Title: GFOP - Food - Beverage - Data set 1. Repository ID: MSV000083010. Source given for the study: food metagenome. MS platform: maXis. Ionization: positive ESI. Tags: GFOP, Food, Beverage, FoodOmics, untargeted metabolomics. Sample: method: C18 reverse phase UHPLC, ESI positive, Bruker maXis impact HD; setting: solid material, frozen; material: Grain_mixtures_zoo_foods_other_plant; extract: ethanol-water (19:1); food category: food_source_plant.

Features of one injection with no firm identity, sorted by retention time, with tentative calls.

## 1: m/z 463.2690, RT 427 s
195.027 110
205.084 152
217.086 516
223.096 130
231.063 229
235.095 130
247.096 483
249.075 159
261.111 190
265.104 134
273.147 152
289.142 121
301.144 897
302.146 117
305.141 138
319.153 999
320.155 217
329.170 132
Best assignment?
Ranked ion formulas (unconfirmed): C27H35N4O3+ 0.16. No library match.

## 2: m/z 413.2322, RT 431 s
151.038 158 C8H7O3+
163.039 97 C9H7O3+
177.016 86 C9H5O4+
195.030 41
207.065 38
207.101 87 C12H15O3+
215.105 33
219.064 999 C12H11O4+
219.099 282
220.068 66
221.080 127 C12H13O4+
231.064 42 C13H11O4+
269.115 37
273.113 72 C16H17O4+
275.127 412 C16H19O4+
287.128 77 C17H19O4+
327.159 70 C20H23O4+
345.168 87 C20H25O5+
Annotation?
Ion formula probably C25H33O5+. Confidence 0.59.

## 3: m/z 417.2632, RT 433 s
151.038 124 C8H7O3+
163.038 81 C9H7O3+
177.018 81 C9H5O4+
181.049 16
195.028 60 C9H7O5+
205.086 14
207.065 23
207.101 86 C12H15O3+
219.065 999 C12H11O4+
219.101 195 C13H15O3+
220.068 143
220.103 33
221.079 35
231.065 16
273.112 35
275.127 305 C16H19O4+
276.131 50
287.128 15
What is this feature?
Likely formula C25H36O5 ([M+H]+, ion C25H37O5+). Confidence 0.85.

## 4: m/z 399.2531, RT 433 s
95.084 39
177.017 86 C9H5O4+
195.030 34
207.064 113 C11H11O4+
219.064 999 C12H11O4+
220.067 138
231.064 113 C13H11O4+
231.098 25
239.236 46
263.128 74 C15H19O4+
273.112 70 C16H17O4+
275.126 350 C16H19O4+
276.130 55
287.126 137 C17H19O4+
288.130 25
331.189 70 C20H27O4+
332.125 26
383.181 41
What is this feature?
Ion formula probably C25H35O4+. Confidence 0.71.

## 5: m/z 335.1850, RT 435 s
109.064 11
137.058 12
139.038 13
147.043 23
151.039 12
155.034 11
165.054 36
167.033 231 C8H7O4+
168.036 19
169.049 47 C8H9O4+
175.038 57 C10H7O3+
183.065 20
193.049 826 C10H9O4+
194.053 79
211.059 999 C10H11O5+
212.063 88
213.066 13
223.096 68 C12H15O4+
What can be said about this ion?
Likely formula C19H26O5 ([M+H]+, ion C19H27O5+). Confidence 0.79.

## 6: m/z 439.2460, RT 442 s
247.057 43
259.058 124
283.130 59
297.110 164 C16H18NaO4+
302.112 135
309.109 106 C17H18NaO4+
315.120 638
316.124 116
327.120 999 C17H20NaO5+
328.122 206
337.141 81 C19H22NaO4+
352.164 101
353.172 58
355.152 59 C19H24NaO5+
370.175 702
371.179 242
372.183 39
439.245 122 C25H36NaO5+ precursor
What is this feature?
Likely formula C25H36O5 ([M+Na]+, ion C25H36NaO5+). A better scan would help confirm this. Confidence 0.77.

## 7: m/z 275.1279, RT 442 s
109.028 125 C6H5O2+
135.043 128 C8H7O2+
149.023 90 C8H5O3+
151.037 24
163.038 621 C9H7O3+
164.042 44
177.017 999 C9H5O4+
177.053 58 C10H9O3+
178.022 98
181.049 104 C9H9O4+
195.028 690
196.031 49
201.054 34
219.065 520 C12H11O4+
219.101 321 C13H15O3+
220.068 57
220.103 40
233.081 30
What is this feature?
Ion formula probably C16H19O4+. Confidence 0.81.

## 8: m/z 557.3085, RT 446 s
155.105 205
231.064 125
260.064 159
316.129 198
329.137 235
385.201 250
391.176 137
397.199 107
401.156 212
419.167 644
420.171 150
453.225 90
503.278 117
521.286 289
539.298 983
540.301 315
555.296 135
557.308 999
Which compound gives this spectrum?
Mass differences fit H2O to 539.298, 2 H2O to 521.286, 3 H2O to 503.278. Ranked ion formulas (unconfirmed): C30H46NaO8+ 0.37; C31H42N4NaO4+ 0.13. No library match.

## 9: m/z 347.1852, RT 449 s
179.033 172 C9H7O4+
179.069 143 C10H11O3+
187.111 75 C13H15O+
201.055 88 C12H9O3+
203.071 126
205.085 75 C12H13O3+
215.106 206 C14H15O2+
219.102 90 C13H15O3+
221.081 999 C12H13O4+
222.082 97
233.115 124 C14H17O3+
243.100 241 C15H15O3+
261.112 659 C15H17O4+
262.112 156
271.132 127 C17H19O3+
279.122 515 C15H19O5+
280.126 93
289.142 122 C17H21O4+
What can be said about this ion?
Likely formula C20H26O5 ([M+H]+, ion C20H27O5+). Confidence 0.73.

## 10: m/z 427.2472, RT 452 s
151.038 169 C8H7O3+
177.017 150 C9H5O4+
195.028 112 C9H7O5+
207.102 122 C12H15O3+
219.101 254 C13H15O3+
221.078 322 C12H13O4+
231.064 158 C13H11O4+
233.081 999 C13H13O4+
239.091 117 C12H15O5+
249.074 103 C13H13O5+
275.126 117 C16H19O4+
287.128 256 C17H19O4+
289.144 299 C17H21O4+
301.145 110
307.117 134
341.173 96 C21H25O4+
343.189 102 C21H27O4+
359.186 131 C21H27O5+
What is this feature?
Ion formula probably C26H35O5+. Confidence 0.79.

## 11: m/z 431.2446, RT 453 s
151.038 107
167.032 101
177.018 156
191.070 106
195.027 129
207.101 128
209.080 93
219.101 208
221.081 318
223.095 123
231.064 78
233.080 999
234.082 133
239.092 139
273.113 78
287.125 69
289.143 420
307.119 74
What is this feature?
Ranked ion formulas (unconfirmed): C25H35O6+ 0.21. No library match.

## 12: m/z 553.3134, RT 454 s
231.064 159 C13H11O4+
287.125 231 C17H19O4+
315.120 357 C18H19O5+
351.157 217 C22H23O4+
365.171 189 C23H25O4+
369.165 143 C22H25O5+
379.153 230 C23H23O5+
397.163 300 C23H25O6+
398.169 181
415.174 334 C23H27O7+
416.180 146
449.228 142 C28H33O5+
499.281 143 C33H39O4+
517.292 571 C33H41O5+
518.297 270
535.303 999 C33H43O6+
536.307 300
553.314 754 C33H45O7+ precursor
Which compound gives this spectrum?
Ion formula probably C33H45O7+. Confidence 0.63.

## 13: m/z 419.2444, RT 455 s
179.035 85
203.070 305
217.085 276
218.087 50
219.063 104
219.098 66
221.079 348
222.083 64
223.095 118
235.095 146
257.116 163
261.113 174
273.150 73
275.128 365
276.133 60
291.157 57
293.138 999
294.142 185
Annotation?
Ranked ion formulas (unconfirmed): C24H35O6+ 0.35. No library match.

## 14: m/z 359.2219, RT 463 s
167.033 219 C8H7O4+
175.074 249 C11H11O2+
177.054 999 C10H9O3+
203.070 913 C12H11O3+
204.072 160
217.084 645 C13H13O3+
221.081 924 C12H13O4+
223.097 116 C12H15O4+
229.086 182 C14H13O3+
233.117 605 C14H17O3+
235.094 322 C13H15O4+
239.091 644
247.096 117 C14H15O4+
285.148 149 C18H21O3+
293.138 162
299.044 134
303.159 291 C18H23O4+
317.053 143
Best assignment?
Likely formula C22H30O4 ([M+H]+, ion C22H31O4+). Confidence 0.84.

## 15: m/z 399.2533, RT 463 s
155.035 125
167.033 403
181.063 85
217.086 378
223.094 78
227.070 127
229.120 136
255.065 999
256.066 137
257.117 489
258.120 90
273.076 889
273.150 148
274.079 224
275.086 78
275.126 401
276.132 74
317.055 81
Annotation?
Ion formula probably C25H35O4+. Some main peaks are unassigned, so the spectrum may be mixed.
